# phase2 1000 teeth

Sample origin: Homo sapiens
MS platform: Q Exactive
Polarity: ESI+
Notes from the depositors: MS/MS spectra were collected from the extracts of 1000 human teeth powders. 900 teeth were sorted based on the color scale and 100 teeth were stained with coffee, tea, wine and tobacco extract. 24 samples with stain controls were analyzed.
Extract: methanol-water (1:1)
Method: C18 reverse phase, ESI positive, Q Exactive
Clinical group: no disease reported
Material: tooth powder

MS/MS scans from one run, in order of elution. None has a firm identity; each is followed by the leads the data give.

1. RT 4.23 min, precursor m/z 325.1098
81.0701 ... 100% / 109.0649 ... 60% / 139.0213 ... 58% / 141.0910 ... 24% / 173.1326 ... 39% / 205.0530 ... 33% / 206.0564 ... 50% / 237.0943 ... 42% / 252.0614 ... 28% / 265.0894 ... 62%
Ion C16H21O5S+, likely [M+H]+ of C16H20O5S; structure open. (p = 0.85).
Annotated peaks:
- 81.0701 = C6H9+
- 109.0649 = C7H9O+
- 139.0213 = C7H7OS+
- 141.0910 = C8H13O2+
- 173.1326 = C13H17+
- 205.0530 = C8H13O4S+
- 206.0564 = C11H10O4+•
- 237.0943 = C13H17O2S+ loss of C3H4O3
- 252.0614 = C16H12OS+•
- 265.0894 = C14H17O3S+ loss of C2H4O2

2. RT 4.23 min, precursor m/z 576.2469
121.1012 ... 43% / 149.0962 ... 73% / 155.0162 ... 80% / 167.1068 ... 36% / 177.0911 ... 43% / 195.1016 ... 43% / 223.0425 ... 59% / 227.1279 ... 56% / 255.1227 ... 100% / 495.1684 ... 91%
Candidate ion formulas, none certain: C26H42NO11S+, score 0.22. Fragments with one fitting formula: 149.0962 C10H13O+, 121.1012 C9H13+.

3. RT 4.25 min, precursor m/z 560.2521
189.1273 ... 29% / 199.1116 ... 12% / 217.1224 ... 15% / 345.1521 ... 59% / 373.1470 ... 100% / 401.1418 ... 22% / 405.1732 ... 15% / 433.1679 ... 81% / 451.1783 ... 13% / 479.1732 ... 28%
Unassigned.

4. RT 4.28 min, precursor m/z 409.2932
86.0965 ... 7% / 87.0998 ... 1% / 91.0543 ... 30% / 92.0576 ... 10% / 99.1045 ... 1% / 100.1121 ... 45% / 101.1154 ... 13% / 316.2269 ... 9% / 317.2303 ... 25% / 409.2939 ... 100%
Tentative composition C27H38NO2+. What was isolated is the M+1 isotope of that ion. (p = 0.80)

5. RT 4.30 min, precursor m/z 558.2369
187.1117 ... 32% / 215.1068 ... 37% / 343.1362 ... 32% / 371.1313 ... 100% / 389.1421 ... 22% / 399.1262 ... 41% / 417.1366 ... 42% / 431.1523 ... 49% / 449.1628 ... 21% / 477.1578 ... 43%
No confident match or formula.

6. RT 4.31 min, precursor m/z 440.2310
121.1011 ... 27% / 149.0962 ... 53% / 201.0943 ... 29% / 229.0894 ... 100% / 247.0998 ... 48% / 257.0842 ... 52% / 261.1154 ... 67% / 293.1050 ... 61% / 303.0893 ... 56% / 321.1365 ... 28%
Fragments with one fitting formula: 149.0962 C10H13O+, 121.1011 C9H13+.

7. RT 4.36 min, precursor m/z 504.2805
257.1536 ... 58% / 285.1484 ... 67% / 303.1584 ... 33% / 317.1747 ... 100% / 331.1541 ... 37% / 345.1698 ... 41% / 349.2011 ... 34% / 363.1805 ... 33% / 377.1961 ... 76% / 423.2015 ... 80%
No confident match or formula.

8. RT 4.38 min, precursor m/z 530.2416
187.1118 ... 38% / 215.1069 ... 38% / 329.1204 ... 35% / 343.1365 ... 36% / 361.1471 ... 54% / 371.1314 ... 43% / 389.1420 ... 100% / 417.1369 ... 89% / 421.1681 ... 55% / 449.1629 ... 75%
Unassigned.

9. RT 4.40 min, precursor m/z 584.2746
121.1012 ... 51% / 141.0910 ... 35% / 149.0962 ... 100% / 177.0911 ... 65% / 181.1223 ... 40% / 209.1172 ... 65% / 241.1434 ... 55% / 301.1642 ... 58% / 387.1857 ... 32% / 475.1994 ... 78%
Candidate ion formulas, none certain: C34H38N3O6+, score 0.17. Fragments with one fitting formula: 149.0962 C10H13O+, 141.0910 C8H13O2+, 121.1012 C9H13+.

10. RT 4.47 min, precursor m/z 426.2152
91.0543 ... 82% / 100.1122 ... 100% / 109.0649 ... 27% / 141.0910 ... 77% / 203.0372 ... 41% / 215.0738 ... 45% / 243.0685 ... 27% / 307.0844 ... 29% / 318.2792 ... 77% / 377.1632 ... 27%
Fragments with one fitting formula: 141.0910 C8H13O2+, 109.0649 C7H9O+, 100.1122 C6H14N+, 91.0543 C7H7+. Commonly read as 91.0543 (benzyl or tropylium), though other structures fit.

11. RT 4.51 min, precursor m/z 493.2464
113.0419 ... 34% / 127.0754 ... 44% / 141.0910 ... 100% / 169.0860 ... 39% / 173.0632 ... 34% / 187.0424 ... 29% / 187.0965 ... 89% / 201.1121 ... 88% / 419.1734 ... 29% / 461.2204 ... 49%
Candidate ion formulas, none certain: C23H41O9S+, score 0.16. Mass differences fit CH4O to 461.2204. Fragments with one fitting formula: 141.0910 C8H13O2+, 127.0754 C7H11O2+.

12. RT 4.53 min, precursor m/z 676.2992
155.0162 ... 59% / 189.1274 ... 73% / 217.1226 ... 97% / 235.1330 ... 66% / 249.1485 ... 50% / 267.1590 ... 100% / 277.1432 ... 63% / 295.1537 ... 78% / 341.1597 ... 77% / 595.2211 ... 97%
Unassigned.

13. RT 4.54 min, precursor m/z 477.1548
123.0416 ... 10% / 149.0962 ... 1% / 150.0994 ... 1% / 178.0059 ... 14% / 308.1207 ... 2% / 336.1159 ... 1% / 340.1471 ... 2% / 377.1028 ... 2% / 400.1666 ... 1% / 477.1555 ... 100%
Fragments with one fitting formula: 149.0962 C10H13O+.

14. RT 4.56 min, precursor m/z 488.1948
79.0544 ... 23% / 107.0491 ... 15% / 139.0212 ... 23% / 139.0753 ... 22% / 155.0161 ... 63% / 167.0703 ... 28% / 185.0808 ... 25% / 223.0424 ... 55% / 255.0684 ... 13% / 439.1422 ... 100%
Candidate ion formulas, none certain: C22H34NO9S+, score 0.75. Assuming C22H34NO9S+: peaks explained: 439.1422 C21H27O8S+, 255.0684 C12H15O4S+, 223.0424 C11H11O3S+, 185.0808 C9H13O4+, 167.0703 C9H11O3+, 155.0161 C7H7O2S+, 139.0753 C8H11O2+, 139.0212 C7H7OS+, 107.0491 C7H7O+, 79.0544 C6H7+.

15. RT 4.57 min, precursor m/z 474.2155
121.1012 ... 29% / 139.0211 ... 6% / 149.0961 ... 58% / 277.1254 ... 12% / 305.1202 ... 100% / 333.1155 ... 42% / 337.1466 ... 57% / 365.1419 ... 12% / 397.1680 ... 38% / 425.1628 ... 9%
Fragments with one fitting formula: 149.0961 C10H13O+, 121.1012 C9H13+.

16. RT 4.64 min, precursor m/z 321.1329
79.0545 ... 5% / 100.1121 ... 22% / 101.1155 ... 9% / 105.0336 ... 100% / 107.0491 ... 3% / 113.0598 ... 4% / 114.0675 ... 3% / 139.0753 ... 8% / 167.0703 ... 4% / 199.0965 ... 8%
Tentative composition C17H21O6+. (p = 0.61).
Annotated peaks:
- 79.0545 = C6H7+
- 105.0336 = C7H5O+
- 139.0753 = C8H11O2+
- 199.0965 = C10H15O4+

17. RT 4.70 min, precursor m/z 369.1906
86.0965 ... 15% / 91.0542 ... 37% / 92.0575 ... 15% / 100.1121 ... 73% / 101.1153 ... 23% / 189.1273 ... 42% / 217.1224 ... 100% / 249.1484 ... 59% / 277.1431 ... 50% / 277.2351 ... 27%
Mass differences fit C6H12O6 to 189.1273. Fragments with one fitting formula: 100.1121 C6H14N+, 91.0542 C7H7+, 86.0965 C5H12N+. Commonly read as 91.0542 (benzyl or tropylium), though other structures fit.

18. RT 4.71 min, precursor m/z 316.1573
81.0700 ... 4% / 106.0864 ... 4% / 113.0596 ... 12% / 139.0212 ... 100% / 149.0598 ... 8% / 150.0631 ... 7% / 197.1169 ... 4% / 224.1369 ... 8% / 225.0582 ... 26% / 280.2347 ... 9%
Tentative composition C15H26NO4S+. (p = 0.80).
Annotated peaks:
- 106.0864 = C4H12NO2+
- 113.0596 = C6H9O2+
- 139.0212 = C7H7OS+
- 149.0598 = C9H9O2+

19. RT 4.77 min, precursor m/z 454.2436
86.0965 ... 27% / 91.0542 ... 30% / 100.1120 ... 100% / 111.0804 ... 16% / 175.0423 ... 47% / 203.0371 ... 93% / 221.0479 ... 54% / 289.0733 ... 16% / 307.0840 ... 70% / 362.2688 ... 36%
Fragments with one fitting formula: 111.0804 C7H11O+, 100.1120 C6H14N+, 91.0542 C7H7+, 86.0965 C5H12N+. Commonly read as 91.0542 (benzyl or tropylium), 86.0965 (leucine or isoleucine immonium), though other structures fit.

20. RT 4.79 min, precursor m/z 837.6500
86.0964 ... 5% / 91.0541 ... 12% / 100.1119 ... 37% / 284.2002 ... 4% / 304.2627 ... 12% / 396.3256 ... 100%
Fragments with one fitting formula: 100.1119 C6H14N+, 91.0541 C7H7+.

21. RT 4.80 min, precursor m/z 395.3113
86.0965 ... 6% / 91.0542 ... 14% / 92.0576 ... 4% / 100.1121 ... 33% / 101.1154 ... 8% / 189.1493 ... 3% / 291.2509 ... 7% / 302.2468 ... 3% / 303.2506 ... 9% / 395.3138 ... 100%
Tentative composition C27H40NO+. What was isolated is the M+1 isotope of that ion. (p = 0.50)

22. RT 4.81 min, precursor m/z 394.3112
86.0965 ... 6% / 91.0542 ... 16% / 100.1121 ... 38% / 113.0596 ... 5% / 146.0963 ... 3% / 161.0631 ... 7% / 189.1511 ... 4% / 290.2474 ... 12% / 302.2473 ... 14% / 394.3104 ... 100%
Ion C27H40NO+, likely [M]+ of C27H40NO; structure open. (p = 0.70).
Annotated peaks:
- 86.0965 = C5H12N+
- 91.0542 = C7H7+
- 100.1121 = C6H14N+
- 146.0963 = C10H12N+
- 290.2474 = C19H32NO+
- 302.2473 = C20H32NO+ loss of C7H8
- 394.3104 = C27H40NO+ (precursor)

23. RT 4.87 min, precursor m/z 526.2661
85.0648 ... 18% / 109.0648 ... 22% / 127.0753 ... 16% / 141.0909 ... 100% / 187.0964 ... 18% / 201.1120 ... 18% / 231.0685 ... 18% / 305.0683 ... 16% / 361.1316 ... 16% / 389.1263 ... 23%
Fragments with one fitting formula: 141.0909 C8H13O2+, 127.0753 C7H11O2+, 109.0648 C7H9O+, 85.0648 C5H9O+.

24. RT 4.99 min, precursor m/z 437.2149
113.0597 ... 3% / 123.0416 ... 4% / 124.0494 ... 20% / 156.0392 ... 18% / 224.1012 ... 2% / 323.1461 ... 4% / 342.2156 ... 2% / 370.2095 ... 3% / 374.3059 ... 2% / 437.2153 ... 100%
Fragments with one fitting formula: 113.0597 C6H9O2+.

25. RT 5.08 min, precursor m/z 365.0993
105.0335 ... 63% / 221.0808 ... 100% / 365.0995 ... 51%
Tentative composition C19H18NaO6+. (p = 0.52).
Annotated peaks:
- 105.0335 = C7H5O+
- 221.0808 = C12H13O4+
- 365.0995 = C19H18NaO6+ (precursor)

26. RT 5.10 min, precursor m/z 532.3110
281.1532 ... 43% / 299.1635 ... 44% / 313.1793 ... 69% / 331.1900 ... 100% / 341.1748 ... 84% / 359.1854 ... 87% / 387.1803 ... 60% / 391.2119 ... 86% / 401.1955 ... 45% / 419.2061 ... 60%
Unknown.

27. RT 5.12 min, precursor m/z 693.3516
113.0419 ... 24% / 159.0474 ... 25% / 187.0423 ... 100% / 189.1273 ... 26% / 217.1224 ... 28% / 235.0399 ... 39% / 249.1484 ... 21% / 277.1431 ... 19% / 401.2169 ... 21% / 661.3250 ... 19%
Candidate ion formulas, none certain: C33H57O13S+, score 0.44. Mass differences fit CH4O to 661.3250.

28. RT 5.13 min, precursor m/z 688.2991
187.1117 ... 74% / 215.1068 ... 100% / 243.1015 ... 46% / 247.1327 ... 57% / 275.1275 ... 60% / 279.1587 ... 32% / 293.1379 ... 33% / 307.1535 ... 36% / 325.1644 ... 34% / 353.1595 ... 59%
Candidate ion formulas, none certain: C32H50NO13S+, score 0.23.

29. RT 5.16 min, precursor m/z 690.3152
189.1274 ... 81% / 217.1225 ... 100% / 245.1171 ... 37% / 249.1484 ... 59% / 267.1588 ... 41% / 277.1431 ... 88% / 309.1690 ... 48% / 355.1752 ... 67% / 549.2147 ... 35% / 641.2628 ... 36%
No annotation.

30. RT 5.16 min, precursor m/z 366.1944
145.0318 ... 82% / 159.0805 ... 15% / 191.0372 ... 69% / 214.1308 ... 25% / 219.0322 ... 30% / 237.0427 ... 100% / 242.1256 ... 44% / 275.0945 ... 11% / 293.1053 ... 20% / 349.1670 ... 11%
Tentative composition C16H32NO6S+. (p = 0.59).
Annotated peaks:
- 145.0318 = C6H9O2S+
- 159.0805 = C11H11O+
- 191.0372 = C7H11O4S+
- 237.0427 = C8H13O6S+
- 293.1053 = C12H21O6S+ loss of C4H11N
- 349.1670 = C16H29O6S+ loss of NH3
